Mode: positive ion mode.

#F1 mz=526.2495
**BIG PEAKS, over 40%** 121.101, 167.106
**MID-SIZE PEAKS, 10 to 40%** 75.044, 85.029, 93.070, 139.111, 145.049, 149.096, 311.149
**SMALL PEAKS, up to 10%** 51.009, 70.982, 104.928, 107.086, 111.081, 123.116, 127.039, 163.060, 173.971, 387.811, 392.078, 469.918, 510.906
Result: Tentatively CC(=CCOC1OC(CO)C(O)C(O)C1O)CCC=C(C)C(=O)OC1OC(CO)C(O)C(O)C1O or a related isomer (C22H36O13, [M+NH4]+). (p = 0.51). RT 3.8 min.
Structure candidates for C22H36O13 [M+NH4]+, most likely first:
CC(=CCOC1OC(CO)C(O)C(O)C1O)CCC=C(C)C(=O)OC1OC(CO)C(O)C(O)C1O 20%
6-O-Oleuropeoylsucrose, CC(C)(O)C1CC=C(C(=O)OCC2OC(OC3(CO)OC(CO)C(O)C3O)C(O)C(O)C2O)CC1 3%
not listed 77%
Annotated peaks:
m/z 75.044 C3H7O2+
m/z 85.029 C4H5O2+
m/z 93.070 C7H9+
m/z 107.086 C8H11+
m/z 121.101 C9H13+
m/z 127.039 C6H7O3+
m/z 139.111 C9H15O+
m/z 145.049 C6H9O4+
m/z 149.096 C10H13O+
m/z 163.060 C6H11O5+
m/z 167.106 C10H15O2+

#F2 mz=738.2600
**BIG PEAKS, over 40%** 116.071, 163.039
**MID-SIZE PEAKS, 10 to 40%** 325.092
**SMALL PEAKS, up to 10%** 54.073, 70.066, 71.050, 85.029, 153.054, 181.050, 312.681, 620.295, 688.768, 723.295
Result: Likely formula C34H43NO17 ([M+H]+, ion C34H44NO17+). (p = 0.71). RT 3.8 min.
Annotated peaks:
m/z 70.066 C4H8N+
m/z 71.050 C4H7O+
m/z 85.029 C4H5O2+
m/z 116.071 C5H10NO2+
m/z 163.039 C9H7O3+
m/z 181.050 C9H9O4+
m/z 325.092 C15H17O8+

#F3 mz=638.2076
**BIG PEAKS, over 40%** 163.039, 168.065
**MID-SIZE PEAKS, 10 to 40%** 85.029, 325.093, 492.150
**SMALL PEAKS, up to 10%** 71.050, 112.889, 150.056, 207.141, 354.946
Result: Likely formula C29H35NO15 ([M+H]+, ion C29H36NO15+). (p = 0.89). RT 3.8 min.
Annotated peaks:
m/z 71.050 C4H7O+
m/z 85.029 C4H5O2+
m/z 150.056 C8H8NO2+
m/z 163.039 C9H7O3+
m/z 168.065 C8H10NO3+
m/z 325.093 C15H17O8+
m/z 492.150 C23H26NO11+

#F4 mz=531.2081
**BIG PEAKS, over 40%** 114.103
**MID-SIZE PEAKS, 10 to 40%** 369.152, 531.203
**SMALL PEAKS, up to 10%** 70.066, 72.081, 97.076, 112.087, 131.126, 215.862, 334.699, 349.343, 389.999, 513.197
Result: Low-mass fragments fit 114.103 C5H12N3+, 112.087 C5H10N3+, 70.066 C4H8N+. Tentative formulas, best first: C25H31N4O9+ (score 0.34, explains 77%). RT 3.8 min.

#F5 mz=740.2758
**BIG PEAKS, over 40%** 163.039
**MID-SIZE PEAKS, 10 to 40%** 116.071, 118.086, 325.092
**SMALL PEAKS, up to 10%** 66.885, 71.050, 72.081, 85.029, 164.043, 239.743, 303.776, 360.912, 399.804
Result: Tentative composition C34H46NO17+. (p = 0.80). RT 3.8 min.
Annotated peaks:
m/z 71.050 C4H7O+
m/z 72.081 C4H10N+
m/z 85.029 C4H5O2+
m/z 116.071 C5H10NO2+
m/z 118.086 C5H12NO2+
m/z 163.039 C9H7O3+
m/z 325.092 C15H17O8+

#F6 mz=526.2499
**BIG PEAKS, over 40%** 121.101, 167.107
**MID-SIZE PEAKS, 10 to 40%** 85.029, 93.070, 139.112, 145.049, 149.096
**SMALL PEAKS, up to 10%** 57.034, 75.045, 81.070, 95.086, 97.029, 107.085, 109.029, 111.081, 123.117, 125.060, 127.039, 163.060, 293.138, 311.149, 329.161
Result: Tentatively CC(=CCOC1OC(CO)C(O)C(O)C1O)CCC=C(C)C(=O)OC1OC(CO)C(O)C(O)C1O or a related isomer (C22H36O13, [M+NH4]+). (p = 0.51). RT 3.8 min.
Structure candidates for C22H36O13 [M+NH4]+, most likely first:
CC(=CCOC1OC(CO)C(O)C(O)C1O)CCC=C(C)C(=O)OC1OC(CO)C(O)C(O)C1O 20%
6-O-Oleuropeoylsucrose, CC(C)(O)C1CC=C(C(=O)OCC2OC(OC3(CO)OC(CO)C(O)C3O)C(O)C(O)C2O)CC1 3%
not listed 77%
Annotated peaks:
m/z 75.045 C3H7O2+
m/z 85.029 C4H5O2+
m/z 93.070 C7H9+
m/z 111.081 C7H11O+
m/z 121.101 C9H13+
m/z 123.117 C9H15+
m/z 127.039 C6H7O3+
m/z 139.112 C9H15O+
m/z 145.049 C6H9O4+
m/z 149.096 C10H13O+
m/z 163.060 C6H11O5+
m/z 167.107 C10H15O2+

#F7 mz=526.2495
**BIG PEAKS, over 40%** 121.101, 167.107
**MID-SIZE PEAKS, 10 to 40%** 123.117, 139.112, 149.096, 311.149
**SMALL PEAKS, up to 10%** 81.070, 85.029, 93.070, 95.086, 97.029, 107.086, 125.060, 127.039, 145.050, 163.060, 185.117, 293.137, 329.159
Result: Tentatively CC(=CCOC1OC(CO)C(O)C(O)C1O)CCC=C(C)C(=O)OC1OC(CO)C(O)C(O)C1O or a related isomer (C22H36O13, [M+NH4]+). (p = 0.51). RT 3.9 min.
Structure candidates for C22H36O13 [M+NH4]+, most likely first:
CC(=CCOC1OC(CO)C(O)C(O)C1O)CCC=C(C)C(=O)OC1OC(CO)C(O)C(O)C1O 20%
6-O-Oleuropeoylsucrose, CC(C)(O)C1CC=C(C(=O)OCC2OC(OC3(CO)OC(CO)C(O)C3O)C(O)C(O)C2O)CC1 3%
not listed 77%
Annotated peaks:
m/z 81.070 C6H9+
m/z 85.029 C4H5O2+
m/z 93.070 C7H9+
m/z 95.086 C7H11+
m/z 121.101 C9H13+
m/z 123.117 C9H15+
m/z 127.039 C6H7O3+
m/z 139.112 C9H15O+
m/z 145.050 C6H9O4+
m/z 149.096 C10H13O+
m/z 167.107 C10H15O2+

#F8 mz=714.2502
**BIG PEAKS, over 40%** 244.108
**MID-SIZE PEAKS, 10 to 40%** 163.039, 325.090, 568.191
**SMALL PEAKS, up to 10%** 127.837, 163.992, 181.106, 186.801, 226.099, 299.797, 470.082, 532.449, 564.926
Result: Neutral losses: C6H10O4 to 568.191. Tentative formulas, best first: C34H40N3O14+ (score 0.16, explains 66%). RT 3.9 min.

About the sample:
Source: Rotheca myricoides
Mass spectrometer: Orbitrap Fusion
Material: flower
Setting: botanical garden, adult live plants
Title: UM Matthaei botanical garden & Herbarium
Tags: Plant peptides
